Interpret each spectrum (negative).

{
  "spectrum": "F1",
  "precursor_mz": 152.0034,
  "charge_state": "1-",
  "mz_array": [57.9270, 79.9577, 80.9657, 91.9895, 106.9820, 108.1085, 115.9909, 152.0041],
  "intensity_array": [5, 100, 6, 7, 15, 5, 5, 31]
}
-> Likely inorganic or metal-containing ion. RT = 7.6 min Energy setting: 53.

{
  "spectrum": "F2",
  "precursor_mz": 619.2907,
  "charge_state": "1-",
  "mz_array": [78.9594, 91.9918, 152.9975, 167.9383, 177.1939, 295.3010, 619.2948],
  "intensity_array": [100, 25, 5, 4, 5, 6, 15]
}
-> A weak lead: LPI 20:4, C29H49O12P, [M-H]-. RT = 7.6 min Energy setting: 53.
Peaks: 619.2948: C29H48O12P- (precursor); 295.3010: C20H39O-; 78.9594: O3P-

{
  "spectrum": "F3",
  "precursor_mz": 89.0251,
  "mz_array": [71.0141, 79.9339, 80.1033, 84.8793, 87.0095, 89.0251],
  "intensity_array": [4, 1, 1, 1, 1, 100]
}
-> Precursor loses H2O to 71.0141. Low-mass fragments fit 71.0141 C3H3O2-. No confident formula. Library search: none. RT = 7.7 min Energy setting: 53.

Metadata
Organism: Mus musculus
Instrument: Thermo Q Exactive Orbitrap
This injection: material: duodenum intestinal content; treatment: vehicle (saline); time: 4 h after injection; treatment group: Vehicle; sample source: Intestinal content; chromatography: HILIC; Merck SeQuant ZIC-HILIC (150 x 2.1 mm, 5 µm)
Study: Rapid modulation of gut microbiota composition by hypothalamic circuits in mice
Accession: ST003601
